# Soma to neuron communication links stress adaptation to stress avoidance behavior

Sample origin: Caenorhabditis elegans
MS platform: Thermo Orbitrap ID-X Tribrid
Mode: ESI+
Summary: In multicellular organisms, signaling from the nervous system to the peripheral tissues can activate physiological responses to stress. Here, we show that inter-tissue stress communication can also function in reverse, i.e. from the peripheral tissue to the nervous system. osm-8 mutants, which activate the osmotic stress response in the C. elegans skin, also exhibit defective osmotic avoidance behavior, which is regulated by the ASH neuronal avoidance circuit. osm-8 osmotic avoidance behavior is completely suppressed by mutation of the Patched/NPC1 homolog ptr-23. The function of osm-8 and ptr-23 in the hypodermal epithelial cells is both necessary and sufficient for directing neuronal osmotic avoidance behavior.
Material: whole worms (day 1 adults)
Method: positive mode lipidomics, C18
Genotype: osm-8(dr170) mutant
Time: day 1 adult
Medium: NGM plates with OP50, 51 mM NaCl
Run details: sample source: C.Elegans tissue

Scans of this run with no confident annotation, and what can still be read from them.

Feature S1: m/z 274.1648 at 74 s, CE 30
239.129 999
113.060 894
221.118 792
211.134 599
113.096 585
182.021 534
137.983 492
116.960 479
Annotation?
Best ion formula, uncertain: C13H24NO5+.

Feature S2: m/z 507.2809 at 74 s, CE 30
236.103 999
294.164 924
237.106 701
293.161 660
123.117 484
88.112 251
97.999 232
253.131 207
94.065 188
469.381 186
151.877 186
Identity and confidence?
By mass alone: 123.117 C9H15+, 94.065 C6H8N+, 88.112 C5H14N+.

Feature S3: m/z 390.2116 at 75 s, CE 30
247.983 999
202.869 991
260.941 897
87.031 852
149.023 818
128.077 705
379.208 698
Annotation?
Best ion formula, uncertain: C18H32NO8+. This scan alone may not settle the call. Some main peaks are unassigned, so the spectrum may be mixed.

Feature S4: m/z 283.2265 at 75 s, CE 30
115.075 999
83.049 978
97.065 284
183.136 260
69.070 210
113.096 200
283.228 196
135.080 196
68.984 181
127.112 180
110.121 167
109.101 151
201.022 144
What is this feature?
Best ion formula, uncertain: C17H31O3+. The spectrum may be mixed.
Annotated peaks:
- 69.070: C5H9+
- 83.049: C5H7O+
- 97.065: C6H9O+
- 109.101: C8H13+
- 113.096: C7H13O+
- 115.075: C6H11O2+
- 127.112: C8H15O+
- 135.080: C9H11O+
- 283.228: precursor

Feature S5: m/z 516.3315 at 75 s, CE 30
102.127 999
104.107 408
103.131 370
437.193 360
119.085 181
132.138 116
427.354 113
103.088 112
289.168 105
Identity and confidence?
By mass alone: 132.138 C7H18NO+, 104.107 C5H14NO+, 102.127 C6H16N+. Commonly read as 104.107 (choline), though other structures fit.

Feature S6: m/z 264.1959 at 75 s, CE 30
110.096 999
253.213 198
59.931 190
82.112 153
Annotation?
Best ion formula, uncertain: C16H26NO2+.
Annotated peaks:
- 110.096: C7H12N+

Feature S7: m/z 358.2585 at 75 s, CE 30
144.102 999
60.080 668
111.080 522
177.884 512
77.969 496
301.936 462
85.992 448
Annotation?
Best ion formula, uncertain: C19H36NO5+.
Annotated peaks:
- 60.080: C3H10N+
- 111.080: C7H11O+
- 144.102: C7H14NO2+

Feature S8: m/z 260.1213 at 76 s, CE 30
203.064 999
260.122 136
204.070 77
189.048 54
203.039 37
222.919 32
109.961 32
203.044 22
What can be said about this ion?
Candidate ion formulas, none certain: C14H18N3S+ (score 0.69, explains 56%). If C14H18N3S+: main product ions: 203.064 C11H11N2S+, 189.048 C10H9N2S+.
